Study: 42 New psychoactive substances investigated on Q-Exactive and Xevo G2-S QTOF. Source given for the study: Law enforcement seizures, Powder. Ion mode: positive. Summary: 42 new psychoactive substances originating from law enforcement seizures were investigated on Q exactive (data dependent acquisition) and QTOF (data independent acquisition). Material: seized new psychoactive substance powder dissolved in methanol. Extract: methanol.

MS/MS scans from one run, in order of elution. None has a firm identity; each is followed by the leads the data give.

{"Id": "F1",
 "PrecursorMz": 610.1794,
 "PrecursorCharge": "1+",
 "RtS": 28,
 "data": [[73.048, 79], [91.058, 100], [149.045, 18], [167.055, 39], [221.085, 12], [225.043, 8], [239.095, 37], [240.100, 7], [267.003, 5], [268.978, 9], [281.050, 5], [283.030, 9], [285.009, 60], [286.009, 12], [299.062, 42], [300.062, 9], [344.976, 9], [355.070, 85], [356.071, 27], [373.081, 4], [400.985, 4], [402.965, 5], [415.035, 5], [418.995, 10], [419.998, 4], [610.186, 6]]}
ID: Likely siloxane background ion. Estimated probability 0.95.

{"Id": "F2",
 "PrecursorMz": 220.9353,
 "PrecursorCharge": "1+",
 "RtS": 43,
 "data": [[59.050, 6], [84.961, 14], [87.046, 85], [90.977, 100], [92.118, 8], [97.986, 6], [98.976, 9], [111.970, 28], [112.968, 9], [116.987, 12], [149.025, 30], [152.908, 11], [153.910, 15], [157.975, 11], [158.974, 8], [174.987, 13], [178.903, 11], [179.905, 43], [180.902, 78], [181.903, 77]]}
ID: Likely inorganic or metal-containing ion. Estimated probability 0.80.

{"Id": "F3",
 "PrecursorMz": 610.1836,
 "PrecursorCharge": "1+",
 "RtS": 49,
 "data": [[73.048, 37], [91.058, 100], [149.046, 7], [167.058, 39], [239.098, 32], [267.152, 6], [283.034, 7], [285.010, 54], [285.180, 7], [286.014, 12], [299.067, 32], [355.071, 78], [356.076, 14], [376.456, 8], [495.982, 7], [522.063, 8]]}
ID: Likely siloxane background ion. Estimated probability 0.95.

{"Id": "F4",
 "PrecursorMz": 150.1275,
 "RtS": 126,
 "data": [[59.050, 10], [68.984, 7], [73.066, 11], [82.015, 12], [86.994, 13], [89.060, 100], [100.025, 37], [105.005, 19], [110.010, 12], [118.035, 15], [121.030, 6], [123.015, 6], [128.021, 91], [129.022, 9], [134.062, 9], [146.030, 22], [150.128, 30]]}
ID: Not annotated.

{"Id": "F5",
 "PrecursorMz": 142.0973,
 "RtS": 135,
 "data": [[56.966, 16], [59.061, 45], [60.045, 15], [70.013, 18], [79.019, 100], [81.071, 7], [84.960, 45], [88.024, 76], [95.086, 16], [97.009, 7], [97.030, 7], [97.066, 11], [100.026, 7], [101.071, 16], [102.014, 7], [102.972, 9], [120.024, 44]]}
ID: C6H12N3O+; most likely C6H11N3O as [M+H]+. No structure assigned. Much of the strong signal is not assigned to this ion.

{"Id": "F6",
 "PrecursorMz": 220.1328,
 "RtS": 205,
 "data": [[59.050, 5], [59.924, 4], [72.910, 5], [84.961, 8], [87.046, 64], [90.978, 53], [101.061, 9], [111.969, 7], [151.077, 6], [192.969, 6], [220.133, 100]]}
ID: The ion is C13H18NO2+. This scan alone may not settle the call. Estimated probability 0.91.
Fragment ions: m/z 220.133 precursor; m/z 151.077 C9H11O2+ loss of C4H7N; m/z 101.061 C5H9O2+; m/z 87.046 C4H7O2+; m/z 59.050 C3H7O+

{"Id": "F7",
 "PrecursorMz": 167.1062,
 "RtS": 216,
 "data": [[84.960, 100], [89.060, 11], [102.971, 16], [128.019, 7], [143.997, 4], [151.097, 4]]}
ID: Ion formula probably C10H15O2+. May be an in-source fragment. Much of the strong signal is not assigned to this ion.

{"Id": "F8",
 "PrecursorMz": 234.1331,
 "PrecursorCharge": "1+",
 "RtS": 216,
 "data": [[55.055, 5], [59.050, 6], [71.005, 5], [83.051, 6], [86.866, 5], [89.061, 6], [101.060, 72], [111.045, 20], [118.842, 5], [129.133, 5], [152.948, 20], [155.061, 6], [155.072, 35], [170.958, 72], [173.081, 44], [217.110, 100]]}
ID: The ion is C10H20NO5+.
